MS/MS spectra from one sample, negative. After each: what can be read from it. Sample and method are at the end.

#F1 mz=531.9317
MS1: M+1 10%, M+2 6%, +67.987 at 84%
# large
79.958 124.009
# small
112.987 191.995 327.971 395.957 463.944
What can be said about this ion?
Likely inorganic or metal-containing ion. It comes off at 11.2 min. CE 53.

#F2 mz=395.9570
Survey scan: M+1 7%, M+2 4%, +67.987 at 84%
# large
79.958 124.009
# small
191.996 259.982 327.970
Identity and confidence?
Likely inorganic or metal-containing ion. It comes off at 11.2 min. CE 53.

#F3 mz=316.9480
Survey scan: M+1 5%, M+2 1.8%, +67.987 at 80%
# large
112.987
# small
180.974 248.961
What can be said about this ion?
Reads as salt cluster ion (C5HO6F6Na2-). It comes off at 11.5 min. CE 53.

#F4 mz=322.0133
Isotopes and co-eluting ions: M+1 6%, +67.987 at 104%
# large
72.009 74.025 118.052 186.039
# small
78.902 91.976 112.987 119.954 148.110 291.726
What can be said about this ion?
Formula: undetermined. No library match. It comes off at 11.3 min. CE 53.

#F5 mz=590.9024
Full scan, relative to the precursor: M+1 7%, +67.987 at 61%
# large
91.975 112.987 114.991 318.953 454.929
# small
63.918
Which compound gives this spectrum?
Likely inorganic or metal-containing ion. It comes off at 11.5 min. CE 53.

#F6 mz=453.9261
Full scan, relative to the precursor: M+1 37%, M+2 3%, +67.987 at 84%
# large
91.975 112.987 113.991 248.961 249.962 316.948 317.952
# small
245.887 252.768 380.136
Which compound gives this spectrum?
Likely inorganic or metal-containing ion. It comes off at 11.2 min. CE 53.

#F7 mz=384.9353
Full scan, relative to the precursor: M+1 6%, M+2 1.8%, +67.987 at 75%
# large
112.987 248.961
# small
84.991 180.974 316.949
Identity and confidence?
Reads as salt cluster ion (C6O6F9Na2-). It comes off at 11.1 min. CE 53.

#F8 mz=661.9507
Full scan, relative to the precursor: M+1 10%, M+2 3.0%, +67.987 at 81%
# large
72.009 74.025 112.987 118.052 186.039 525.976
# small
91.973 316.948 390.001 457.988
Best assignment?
Formula: undetermined. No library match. It comes off at 11.3 min. CE 53.

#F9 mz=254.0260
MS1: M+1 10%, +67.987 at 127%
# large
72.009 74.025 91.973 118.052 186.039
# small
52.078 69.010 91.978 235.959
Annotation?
Precursor loses C6H10O5 to 91.973. Formula: undetermined. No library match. It comes off at 11.3 min. CE 53.

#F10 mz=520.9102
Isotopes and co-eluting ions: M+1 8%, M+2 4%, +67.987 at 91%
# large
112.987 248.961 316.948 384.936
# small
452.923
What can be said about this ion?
Likely inorganic or metal-containing ion. It comes off at 11.6 min. CE 53.

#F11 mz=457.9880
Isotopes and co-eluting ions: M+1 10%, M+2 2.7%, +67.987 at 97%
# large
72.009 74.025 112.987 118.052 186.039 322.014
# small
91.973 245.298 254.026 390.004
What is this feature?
Formula: undetermined. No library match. It comes off at 11.3 min. CE 53.

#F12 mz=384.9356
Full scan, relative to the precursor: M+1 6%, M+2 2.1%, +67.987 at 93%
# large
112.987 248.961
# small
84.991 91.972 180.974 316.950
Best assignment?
Reads as salt cluster ion (C6O6F9Na2-). It comes off at 11.6 min. CE 53.

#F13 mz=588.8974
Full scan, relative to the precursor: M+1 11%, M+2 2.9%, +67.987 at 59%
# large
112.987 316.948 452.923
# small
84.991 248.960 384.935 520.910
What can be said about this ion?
Likely inorganic or metal-containing ion. It comes off at 11.1 min. CE 53.

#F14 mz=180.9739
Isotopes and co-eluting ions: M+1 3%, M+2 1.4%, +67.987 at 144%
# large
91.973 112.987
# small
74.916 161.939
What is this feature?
Likely inorganic or metal-containing ion. It comes off at 11.5 min. CE 53.

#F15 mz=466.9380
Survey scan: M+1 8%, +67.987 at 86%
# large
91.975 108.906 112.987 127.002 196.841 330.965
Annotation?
Likely inorganic or metal-containing ion. It comes off at 11.5 min. CE 53.

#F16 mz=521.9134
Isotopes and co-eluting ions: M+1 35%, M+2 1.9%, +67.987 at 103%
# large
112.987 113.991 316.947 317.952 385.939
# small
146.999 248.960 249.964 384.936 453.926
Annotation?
Likely inorganic or metal-containing ion. It comes off at 11.3 min. CE 53.

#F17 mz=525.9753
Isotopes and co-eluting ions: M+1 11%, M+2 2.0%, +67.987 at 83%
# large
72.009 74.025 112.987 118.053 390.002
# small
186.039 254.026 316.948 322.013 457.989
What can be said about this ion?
Formula: undetermined. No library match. It comes off at 11.3 min. CE 53.

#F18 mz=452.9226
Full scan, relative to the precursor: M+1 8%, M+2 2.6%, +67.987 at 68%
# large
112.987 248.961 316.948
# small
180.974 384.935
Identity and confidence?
Likely inorganic or metal-containing ion. It comes off at 11.1 min. CE 53.

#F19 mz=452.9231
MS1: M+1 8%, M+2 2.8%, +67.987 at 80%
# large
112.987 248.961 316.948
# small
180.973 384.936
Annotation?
Likely inorganic or metal-containing ion. It comes off at 11.6 min. CE 53.

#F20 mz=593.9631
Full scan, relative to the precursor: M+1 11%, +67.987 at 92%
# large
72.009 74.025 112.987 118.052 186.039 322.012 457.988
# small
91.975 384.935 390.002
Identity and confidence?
Formula: undetermined. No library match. It comes off at 11.3 min. CE 53.

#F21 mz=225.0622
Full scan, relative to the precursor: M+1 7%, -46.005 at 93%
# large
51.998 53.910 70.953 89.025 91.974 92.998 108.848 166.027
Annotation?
Tentative composition C8H9N4O4-. This ion alone may not settle the call. Much of the strong signal is not assigned to this ion. It comes off at 11.4 min. CE 53.

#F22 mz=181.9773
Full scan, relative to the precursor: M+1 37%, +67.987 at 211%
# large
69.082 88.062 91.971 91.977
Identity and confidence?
Likely inorganic or metal-containing ion. It comes off at 11.4 min. CE 53.

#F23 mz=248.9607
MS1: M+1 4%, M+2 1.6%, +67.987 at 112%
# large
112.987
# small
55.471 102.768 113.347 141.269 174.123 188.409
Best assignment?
Likely inorganic or metal-containing ion. A better scan would help confirm this. It comes off at 11.5 min. CE 53.

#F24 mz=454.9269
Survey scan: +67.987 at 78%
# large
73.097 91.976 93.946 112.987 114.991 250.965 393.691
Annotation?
Likely inorganic or metal-containing ion. It comes off at 11.5 min. CE 53.

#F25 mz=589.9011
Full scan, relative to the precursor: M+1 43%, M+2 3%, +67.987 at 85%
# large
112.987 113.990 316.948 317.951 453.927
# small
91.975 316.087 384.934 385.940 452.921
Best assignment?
Likely inorganic or metal-containing ion. It comes off at 11.2 min. CE 53.

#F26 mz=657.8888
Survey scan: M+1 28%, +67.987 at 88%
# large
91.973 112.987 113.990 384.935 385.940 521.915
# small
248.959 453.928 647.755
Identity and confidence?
Likely inorganic or metal-containing ion. It comes off at 11.3 min. CE 53.

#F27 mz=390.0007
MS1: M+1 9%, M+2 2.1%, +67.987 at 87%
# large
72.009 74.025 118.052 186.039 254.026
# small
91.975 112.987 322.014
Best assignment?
Formula: undetermined. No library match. It comes off at 11.3 min. CE 53.

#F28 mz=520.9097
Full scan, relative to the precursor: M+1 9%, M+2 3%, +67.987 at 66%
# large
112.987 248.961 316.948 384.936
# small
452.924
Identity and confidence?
Likely inorganic or metal-containing ion. It comes off at 11.1 min. CE 53.

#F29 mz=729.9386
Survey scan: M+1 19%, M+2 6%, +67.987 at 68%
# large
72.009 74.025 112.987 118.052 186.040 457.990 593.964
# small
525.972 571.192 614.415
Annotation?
Formula: undetermined. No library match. It comes off at 11.3 min. CE 53.

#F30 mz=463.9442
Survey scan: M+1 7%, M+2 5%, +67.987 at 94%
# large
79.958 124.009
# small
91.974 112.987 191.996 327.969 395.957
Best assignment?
Likely inorganic or metal-containing ion. It comes off at 11.2 min. CE 53.

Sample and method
Sample origin: Rattus norvegicus
MS platform: Thermo Q Exactive Orbitrap
Run details: material: serum; treatment: vehicle (saline); time: 3 weeks treatment; health: control (group housed); group: Control; chromatography: HILIC; SeQuant ZIC-HILIC (150 x 2.1mm,5um)
Title: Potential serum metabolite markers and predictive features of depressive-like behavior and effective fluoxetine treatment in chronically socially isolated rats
